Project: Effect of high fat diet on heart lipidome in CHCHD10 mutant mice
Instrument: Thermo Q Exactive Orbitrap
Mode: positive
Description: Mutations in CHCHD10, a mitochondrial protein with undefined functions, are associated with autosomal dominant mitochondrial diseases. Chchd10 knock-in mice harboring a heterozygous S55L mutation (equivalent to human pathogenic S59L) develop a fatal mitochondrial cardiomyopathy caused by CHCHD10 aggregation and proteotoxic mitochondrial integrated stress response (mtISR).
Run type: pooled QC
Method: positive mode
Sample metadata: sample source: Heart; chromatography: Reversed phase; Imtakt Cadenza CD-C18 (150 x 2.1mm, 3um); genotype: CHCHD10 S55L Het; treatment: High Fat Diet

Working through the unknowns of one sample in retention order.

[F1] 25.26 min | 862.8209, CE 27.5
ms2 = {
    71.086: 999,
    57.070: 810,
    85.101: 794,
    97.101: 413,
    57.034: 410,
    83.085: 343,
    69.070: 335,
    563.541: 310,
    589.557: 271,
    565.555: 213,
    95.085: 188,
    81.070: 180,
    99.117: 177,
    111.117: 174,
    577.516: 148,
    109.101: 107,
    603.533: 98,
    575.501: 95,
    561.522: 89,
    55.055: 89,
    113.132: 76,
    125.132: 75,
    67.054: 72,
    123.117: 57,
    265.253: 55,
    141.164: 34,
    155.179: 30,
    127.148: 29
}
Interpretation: Best ion formula, uncertain: C55H108NO5+.
Peak formulas, by exact mass: m/z 577.516 C37H69O4+; m/z 565.555 C37H73O3+; m/z 563.541 C37H71O3+; m/z 561.522 C37H69O3+; m/z 265.253 C18H33O+; m/z 125.132 C9H17+; m/z 123.117 C9H15+; m/z 113.132 C8H17+; m/z 111.117 C8H15+; m/z 109.101 C8H13+; m/z 99.117 C7H15+; m/z 97.101 C7H13+; m/z 95.085 C7H11+; m/z 85.101 C6H13+; m/z 83.085 C6H11+; m/z 81.070 C6H9+; m/z 71.086 C5H11+; m/z 69.070 C5H9+; m/z 67.054 C5H7+; m/z 57.070 C4H9+; m/z 57.034 C3H5O+; m/z 55.055 C4H7+

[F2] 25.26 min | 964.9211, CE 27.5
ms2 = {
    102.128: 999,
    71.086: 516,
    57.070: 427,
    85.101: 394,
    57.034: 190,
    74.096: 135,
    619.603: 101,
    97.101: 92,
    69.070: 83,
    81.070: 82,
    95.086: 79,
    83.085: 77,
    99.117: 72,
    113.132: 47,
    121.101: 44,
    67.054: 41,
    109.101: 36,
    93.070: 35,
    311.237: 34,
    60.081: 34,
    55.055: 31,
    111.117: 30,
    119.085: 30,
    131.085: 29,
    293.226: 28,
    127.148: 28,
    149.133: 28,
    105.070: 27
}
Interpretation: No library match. No confident formula. By mass alone: 102.128 C6H16N+, 99.117 C7H15+, 97.101 C7H13+, 95.086 C7H11+, 85.101 C6H13+, 83.085 C6H11+, 81.070 C6H9+, 74.096 C4H12N+, 71.086 C5H11+, 69.070 C5H9+, 57.070 C4H9+, 57.034 C3H5O+. The spectrum may be mixed.

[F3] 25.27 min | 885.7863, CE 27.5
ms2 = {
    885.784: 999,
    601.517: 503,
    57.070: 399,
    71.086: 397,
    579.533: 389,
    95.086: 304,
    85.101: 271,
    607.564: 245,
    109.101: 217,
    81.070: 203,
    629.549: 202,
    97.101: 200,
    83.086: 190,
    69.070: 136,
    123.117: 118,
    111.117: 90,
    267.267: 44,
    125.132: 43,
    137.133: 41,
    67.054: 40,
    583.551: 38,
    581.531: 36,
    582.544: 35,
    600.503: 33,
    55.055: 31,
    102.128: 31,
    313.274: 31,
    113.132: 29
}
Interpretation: Best ion formula, uncertain: C55H106NaO6+.
Peak formulas, by exact mass: m/z 885.784 C55H106NaO6+ (precursor); m/z 629.549 C39H74NaO4+; m/z 601.517 C37H70NaO4+; m/z 313.274 C19H37O3+; m/z 267.267 C18H35O+; m/z 137.133 C10H17+; m/z 125.132 C9H17+; m/z 123.117 C9H15+; m/z 113.132 C8H17+; m/z 111.117 C8H15+; m/z 109.101 C8H13+; m/z 97.101 C7H13+; m/z 95.086 C7H11+; m/z 85.101 C6H13+; m/z 83.086 C6H11+; m/z 81.070 C6H9+; m/z 71.086 C5H11+; m/z 69.070 C5H9+; m/z 67.054 C5H7+; m/z 57.070 C4H9+; m/z 55.055 C4H7+

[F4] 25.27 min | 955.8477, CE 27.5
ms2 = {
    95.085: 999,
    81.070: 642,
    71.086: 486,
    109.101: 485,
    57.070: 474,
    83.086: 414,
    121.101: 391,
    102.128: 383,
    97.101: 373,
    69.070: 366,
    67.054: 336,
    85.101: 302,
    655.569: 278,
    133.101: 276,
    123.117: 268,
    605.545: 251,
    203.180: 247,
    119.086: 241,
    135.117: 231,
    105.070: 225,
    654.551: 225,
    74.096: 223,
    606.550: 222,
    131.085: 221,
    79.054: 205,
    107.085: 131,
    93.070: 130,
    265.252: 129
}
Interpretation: Composition C61H112NO6+; not identified further. What was isolated is the M+1 isotope of that ion.

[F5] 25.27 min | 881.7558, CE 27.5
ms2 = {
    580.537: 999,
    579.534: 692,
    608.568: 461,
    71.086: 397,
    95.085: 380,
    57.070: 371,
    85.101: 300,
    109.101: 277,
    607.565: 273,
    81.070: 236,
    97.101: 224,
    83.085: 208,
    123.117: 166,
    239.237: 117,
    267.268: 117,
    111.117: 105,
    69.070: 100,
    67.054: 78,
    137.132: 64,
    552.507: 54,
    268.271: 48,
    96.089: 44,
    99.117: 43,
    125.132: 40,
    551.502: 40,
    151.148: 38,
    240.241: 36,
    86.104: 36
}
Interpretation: Composition C55H102NaO6+; not identified further. Another ion of the same compound would help confirm this. The spectrum may be mixed.
Peak formulas, by exact mass: m/z 579.534 C37H71O4+; m/z 267.268 C18H35O+; m/z 239.237 C16H31O+; m/z 137.132 C10H17+; m/z 125.132 C9H17+; m/z 123.117 C9H15+; m/z 111.117 C8H15+; m/z 109.101 C8H13+; m/z 99.117 C7H15+; m/z 97.101 C7H13+; m/z 95.085 C7H11+; m/z 85.101 C6H13+; m/z 83.085 C6H11+; m/z 81.070 C6H9+; m/z 71.086 C5H11+; m/z 69.070 C5H9+; m/z 67.054 C5H7+; m/z 57.070 C4H9+

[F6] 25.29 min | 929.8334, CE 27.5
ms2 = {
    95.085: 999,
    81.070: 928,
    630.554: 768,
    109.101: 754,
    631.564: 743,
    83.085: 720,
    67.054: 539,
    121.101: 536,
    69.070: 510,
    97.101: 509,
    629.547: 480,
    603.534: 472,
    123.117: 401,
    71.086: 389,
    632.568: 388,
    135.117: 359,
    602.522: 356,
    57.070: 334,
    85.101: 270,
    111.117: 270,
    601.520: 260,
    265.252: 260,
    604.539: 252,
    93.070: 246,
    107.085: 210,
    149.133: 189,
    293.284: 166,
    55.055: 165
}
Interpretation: Best ion formula, uncertain: C59H110NO6+.

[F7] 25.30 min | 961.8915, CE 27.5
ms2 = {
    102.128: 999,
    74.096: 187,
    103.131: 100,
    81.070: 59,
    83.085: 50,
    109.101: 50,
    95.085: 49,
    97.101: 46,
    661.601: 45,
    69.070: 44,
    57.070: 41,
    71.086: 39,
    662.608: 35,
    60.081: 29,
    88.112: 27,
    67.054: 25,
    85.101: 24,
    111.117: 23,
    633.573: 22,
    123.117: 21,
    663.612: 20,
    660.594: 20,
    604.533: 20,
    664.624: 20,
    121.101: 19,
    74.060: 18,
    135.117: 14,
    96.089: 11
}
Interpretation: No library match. No confident formula. By mass alone: 102.128 C6H16N+, 83.085 C6H11+, 81.070 C6H9+, 74.096 C4H12N+.

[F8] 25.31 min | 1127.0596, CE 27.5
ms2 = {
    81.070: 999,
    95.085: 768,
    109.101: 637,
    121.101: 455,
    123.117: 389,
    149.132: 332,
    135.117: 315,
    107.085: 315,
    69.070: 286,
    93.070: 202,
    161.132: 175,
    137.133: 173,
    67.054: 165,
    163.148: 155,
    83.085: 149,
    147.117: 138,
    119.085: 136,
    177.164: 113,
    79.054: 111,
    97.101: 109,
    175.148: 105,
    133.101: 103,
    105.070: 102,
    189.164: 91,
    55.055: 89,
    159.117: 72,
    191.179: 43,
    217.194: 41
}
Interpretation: Best ion formula, uncertain: C80H136NO+.
Possible structures for C80H132O [M+NH4]+ (probability): Dolichol-16, CC(C)=CCCC(C)=CCCC(C)=CCCC(C)=CCCC(C)=CCCC(C)=CCCC(C)=CCCC(C)=CCCC(C)=CCCC(C)=CCCC(C)=CCCC(C)=CCCC(C)=CCCC(C)=CCCC(C)=CCCC(C)CCO, p=29%; none of these, p=71%
Peak formulas, by exact mass: m/z 191.179 C14H23+; m/z 189.164 C14H21+; m/z 177.164 C13H21+; m/z 175.148 C13H19+; m/z 163.148 C12H19+; m/z 161.132 C12H17+; m/z 159.117 C12H15+; m/z 149.132 C11H17+; m/z 147.117 C11H15+; m/z 137.133 C10H17+; m/z 135.117 C10H15+; m/z 133.101 C10H13+; m/z 123.117 C9H15+; m/z 121.101 C9H13+; m/z 119.085 C9H11+; m/z 109.101 C8H13+; m/z 107.085 C8H11+; m/z 105.070 C8H9+; m/z 97.101 C7H13+; m/z 95.085 C7H11+; m/z 93.070 C7H9+; m/z 83.085 C6H11+; m/z 81.070 C6H9+; m/z 79.054 C6H7+; m/z 69.070 C5H9+; m/z 67.054 C5H7+; m/z 55.055 C4H7+

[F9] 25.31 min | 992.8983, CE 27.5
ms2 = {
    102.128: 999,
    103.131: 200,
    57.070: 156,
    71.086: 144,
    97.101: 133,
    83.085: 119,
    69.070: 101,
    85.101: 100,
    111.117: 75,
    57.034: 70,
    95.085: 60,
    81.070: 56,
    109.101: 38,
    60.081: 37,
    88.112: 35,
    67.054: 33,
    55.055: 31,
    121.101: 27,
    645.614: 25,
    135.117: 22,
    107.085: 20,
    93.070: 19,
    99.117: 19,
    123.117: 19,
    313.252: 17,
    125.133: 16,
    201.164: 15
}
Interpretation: Best ion formula, uncertain: C65H118NO5+. Another ion of the same compound would help confirm this.
Peak formulas, by exact mass: m/z 111.117 C8H15+; m/z 102.128 C6H16N+; m/z 97.101 C7H13+; m/z 95.085 C7H11+; m/z 85.101 C6H13+; m/z 83.085 C6H11+; m/z 81.070 C6H9+; m/z 71.086 C5H11+; m/z 69.070 C5H9+; m/z 57.070 C4H9+; m/z 57.034 C3H5O+

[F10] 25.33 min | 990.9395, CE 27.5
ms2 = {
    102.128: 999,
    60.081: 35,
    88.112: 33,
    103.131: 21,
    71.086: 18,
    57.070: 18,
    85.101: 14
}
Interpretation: Best ion formula, uncertain: C63H124NO6+. This scan alone may not settle the call.

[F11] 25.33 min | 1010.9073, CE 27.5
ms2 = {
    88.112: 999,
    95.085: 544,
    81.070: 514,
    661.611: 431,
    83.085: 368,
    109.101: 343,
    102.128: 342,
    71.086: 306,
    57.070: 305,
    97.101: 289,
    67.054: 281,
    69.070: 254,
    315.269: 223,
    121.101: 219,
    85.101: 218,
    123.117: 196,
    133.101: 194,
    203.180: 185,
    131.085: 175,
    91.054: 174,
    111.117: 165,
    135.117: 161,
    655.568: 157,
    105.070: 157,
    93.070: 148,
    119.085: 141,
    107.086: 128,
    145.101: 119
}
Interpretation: Best ion formula, uncertain: C65H120NO6+. This scan alone may not settle the call.
Peak formulas, by exact mass: m/z 661.611 C43H81O4+; m/z 315.269 C22H35O+; m/z 203.180 C15H23+; m/z 145.101 C11H13+; m/z 135.117 C10H15+; m/z 133.101 C10H13+; m/z 131.085 C10H11+; m/z 123.117 C9H15+; m/z 121.101 C9H13+; m/z 119.085 C9H11+; m/z 111.117 C8H15+; m/z 109.101 C8H13+; m/z 107.086 C8H11+; m/z 105.070 C8H9+; m/z 97.101 C7H13+; m/z 95.085 C7H11+; m/z 93.070 C7H9+; m/z 91.054 C7H7+; m/z 85.101 C6H13+; m/z 83.085 C6H11+; m/z 81.070 C6H9+; m/z 71.086 C5H11+; m/z 69.070 C5H9+; m/z 67.054 C5H7+; m/z 57.070 C4H9+

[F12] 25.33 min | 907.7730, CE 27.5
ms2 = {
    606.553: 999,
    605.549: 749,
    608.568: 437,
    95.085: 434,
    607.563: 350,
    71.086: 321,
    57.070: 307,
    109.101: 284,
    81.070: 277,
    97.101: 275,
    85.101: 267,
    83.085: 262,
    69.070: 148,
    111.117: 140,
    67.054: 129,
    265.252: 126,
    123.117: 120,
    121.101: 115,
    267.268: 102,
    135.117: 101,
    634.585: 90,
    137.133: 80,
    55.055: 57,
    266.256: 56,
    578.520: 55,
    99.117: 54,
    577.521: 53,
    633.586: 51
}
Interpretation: Best ion formula, uncertain: C59H103O6+. Another ion of the same compound would help confirm this. The spectrum may be mixed.
Peak formulas, by exact mass: m/z 607.563 C39H75O4+; m/z 605.549 C39H73O4+; m/z 267.268 C18H35O+; m/z 265.252 C18H33O+; m/z 137.133 C10H17+; m/z 135.117 C10H15+; m/z 123.117 C9H15+; m/z 121.101 C9H13+; m/z 111.117 C8H15+; m/z 109.101 C8H13+; m/z 99.117 C7H15+; m/z 97.101 C7H13+; m/z 95.085 C7H11+; m/z 85.101 C6H13+; m/z 83.085 C6H11+; m/z 81.070 C6H9+; m/z 71.086 C5H11+; m/z 69.070 C5H9+; m/z 67.054 C5H7+; m/z 57.070 C4H9+; m/z 55.055 C4H7+

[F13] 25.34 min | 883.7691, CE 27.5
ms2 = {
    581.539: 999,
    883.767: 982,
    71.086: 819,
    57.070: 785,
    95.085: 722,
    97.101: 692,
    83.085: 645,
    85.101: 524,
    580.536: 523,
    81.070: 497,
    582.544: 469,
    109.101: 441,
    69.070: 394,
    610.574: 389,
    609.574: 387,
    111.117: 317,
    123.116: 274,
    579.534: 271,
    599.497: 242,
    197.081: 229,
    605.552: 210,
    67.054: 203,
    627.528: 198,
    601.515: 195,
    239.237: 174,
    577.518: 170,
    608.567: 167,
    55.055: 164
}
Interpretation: Composition C55H104NaO6+; not identified further. The spectrum may be mixed.
Peak formulas, by exact mass: m/z 883.767 C55H104NaO6+ (precursor); m/z 601.515 C37H70NaO4+; m/z 579.534 C37H71O4+; m/z 239.237 C16H31O+; m/z 197.081 C10H13O4+; m/z 123.116 C9H15+; m/z 111.117 C8H15+; m/z 109.101 C8H13+; m/z 97.101 C7H13+; m/z 95.085 C7H11+; m/z 85.101 C6H13+; m/z 83.085 C6H11+; m/z 81.070 C6H9+; m/z 71.086 C5H11+; m/z 69.070 C5H9+; m/z 67.054 C5H7+; m/z 57.070 C4H9+; m/z 55.055 C4H7+

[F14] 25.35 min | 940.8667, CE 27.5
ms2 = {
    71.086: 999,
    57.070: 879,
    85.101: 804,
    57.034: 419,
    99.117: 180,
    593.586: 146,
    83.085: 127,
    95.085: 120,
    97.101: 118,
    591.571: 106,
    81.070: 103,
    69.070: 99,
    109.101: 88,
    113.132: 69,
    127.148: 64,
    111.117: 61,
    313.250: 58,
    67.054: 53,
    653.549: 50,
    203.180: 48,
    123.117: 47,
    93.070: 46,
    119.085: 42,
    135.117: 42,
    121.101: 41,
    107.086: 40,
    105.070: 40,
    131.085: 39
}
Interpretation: Best ion formula, uncertain: C61H114NO5+.
Peak formulas, by exact mass: m/z 593.586 C39H77O3+; m/z 591.571 C39H75O3+; m/z 203.180 C15H23+; m/z 135.117 C10H15+; m/z 127.148 C9H19+; m/z 123.117 C9H15+; m/z 121.101 C9H13+; m/z 119.085 C9H11+; m/z 113.132 C8H17+; m/z 111.117 C8H15+; m/z 109.101 C8H13+; m/z 107.086 C8H11+; m/z 99.117 C7H15+; m/z 97.101 C7H13+; m/z 95.085 C7H11+; m/z 93.070 C7H9+; m/z 85.101 C6H13+; m/z 83.085 C6H11+; m/z 81.070 C6H9+; m/z 71.086 C5H11+; m/z 69.070 C5H9+; m/z 67.054 C5H7+; m/z 57.070 C4H9+; m/z 57.034 C3H5O+

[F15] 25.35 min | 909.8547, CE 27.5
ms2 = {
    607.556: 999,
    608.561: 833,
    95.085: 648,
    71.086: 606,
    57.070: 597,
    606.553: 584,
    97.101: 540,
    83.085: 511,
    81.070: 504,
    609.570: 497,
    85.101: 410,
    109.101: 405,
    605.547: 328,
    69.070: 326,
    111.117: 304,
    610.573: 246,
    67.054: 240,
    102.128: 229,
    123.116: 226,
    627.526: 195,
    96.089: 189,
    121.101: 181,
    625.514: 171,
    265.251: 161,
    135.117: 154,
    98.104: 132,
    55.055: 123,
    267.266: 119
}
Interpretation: Composition C56H113N2O6+; not identified further. Another ion of the same compound would help confirm this.
Peak formulas, by exact mass: m/z 608.561 C38H74NO4+; m/z 605.547 C34H73N2O6+; m/z 265.251 C18H33O+; m/z 135.117 C10H15+; m/z 123.116 C9H15+; m/z 121.101 C9H13+; m/z 111.117 C8H15+; m/z 109.101 C8H13+; m/z 102.128 C6H16N+; m/z 97.101 C7H13+; m/z 95.085 C7H11+; m/z 85.101 C6H13+; m/z 83.085 C6H11+; m/z 81.070 C6H9+; m/z 71.086 C5H11+; m/z 69.070 C5H9+; m/z 67.054 C5H7+; m/z 57.070 C4H9+; m/z 55.055 C4H7+

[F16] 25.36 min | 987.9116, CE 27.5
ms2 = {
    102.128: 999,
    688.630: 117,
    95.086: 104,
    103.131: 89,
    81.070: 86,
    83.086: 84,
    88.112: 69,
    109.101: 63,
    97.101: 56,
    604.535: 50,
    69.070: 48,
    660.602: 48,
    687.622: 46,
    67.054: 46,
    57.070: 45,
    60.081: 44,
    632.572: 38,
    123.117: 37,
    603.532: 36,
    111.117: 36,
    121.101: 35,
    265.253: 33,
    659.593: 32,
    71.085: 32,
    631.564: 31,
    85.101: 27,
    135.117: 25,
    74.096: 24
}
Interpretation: Best ion formula, uncertain: C63H120NO6+. Likely class: Glycerolipids. What was isolated is the M+1 isotope of that ion.

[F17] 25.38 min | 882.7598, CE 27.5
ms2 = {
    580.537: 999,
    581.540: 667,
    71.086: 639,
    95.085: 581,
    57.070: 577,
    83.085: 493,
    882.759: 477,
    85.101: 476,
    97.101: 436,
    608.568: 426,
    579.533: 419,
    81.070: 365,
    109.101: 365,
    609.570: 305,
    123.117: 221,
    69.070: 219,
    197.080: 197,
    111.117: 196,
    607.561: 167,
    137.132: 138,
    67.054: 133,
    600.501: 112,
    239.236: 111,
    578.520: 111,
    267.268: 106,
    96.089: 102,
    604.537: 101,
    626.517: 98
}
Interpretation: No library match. No confident formula. By mass alone: 137.132 C10H17+, 123.117 C9H15+, 111.117 C8H15+, 109.101 C8H13+, 97.101 C7H13+, 95.085 C7H11+, 85.101 C6H13+, 83.085 C6H11+, 81.070 C6H9+, 71.086 C5H11+, 69.070 C5H9+, 67.054 C5H7+, 57.070 C4H9+. The spectrum may be mixed.

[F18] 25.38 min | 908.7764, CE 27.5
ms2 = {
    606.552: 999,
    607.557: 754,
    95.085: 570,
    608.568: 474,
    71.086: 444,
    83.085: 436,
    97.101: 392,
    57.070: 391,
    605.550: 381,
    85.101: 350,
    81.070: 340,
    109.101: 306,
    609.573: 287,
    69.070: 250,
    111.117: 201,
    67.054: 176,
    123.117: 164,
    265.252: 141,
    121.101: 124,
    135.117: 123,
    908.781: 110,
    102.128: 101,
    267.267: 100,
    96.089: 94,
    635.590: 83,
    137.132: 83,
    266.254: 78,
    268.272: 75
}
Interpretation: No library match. No confident formula. By mass alone: 137.132 C10H17+, 135.117 C10H15+, 123.117 C9H15+, 121.101 C9H13+, 111.117 C8H15+, 109.101 C8H13+, 102.128 C6H16N+, 97.101 C7H13+, 95.085 C7H11+, 85.101 C6H13+, 83.085 C6H11+, 81.070 C6H9+, 71.086 C5H11+, 69.070 C5H9+, 67.054 C5H7+, 57.070 C4H9+. The spectrum may be mixed.

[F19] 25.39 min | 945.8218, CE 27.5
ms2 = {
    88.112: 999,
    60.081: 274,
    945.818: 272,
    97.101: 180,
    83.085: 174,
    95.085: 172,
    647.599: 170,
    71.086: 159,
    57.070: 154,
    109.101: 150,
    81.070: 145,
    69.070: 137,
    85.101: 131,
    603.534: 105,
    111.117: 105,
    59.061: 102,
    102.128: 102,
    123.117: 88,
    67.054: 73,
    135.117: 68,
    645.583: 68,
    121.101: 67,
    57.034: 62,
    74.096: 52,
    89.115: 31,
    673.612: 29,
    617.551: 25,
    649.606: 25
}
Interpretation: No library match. No confident formula. By mass alone: 135.117 C10H15+, 123.117 C9H15+, 121.101 C9H13+, 111.117 C8H15+, 109.101 C8H13+, 102.128 C6H16N+, 97.101 C7H13+, 95.085 C7H11+, 88.112 C5H14N+, 85.101 C6H13+, 83.085 C6H11+, 81.070 C6H9+, 74.096 C4H12N+, 71.086 C5H11+, 69.070 C5H9+, 67.054 C5H7+, 60.081 C3H10N+, 59.061 C2H7N2+, 57.070 C4H9+, 57.034 C3H5O+.
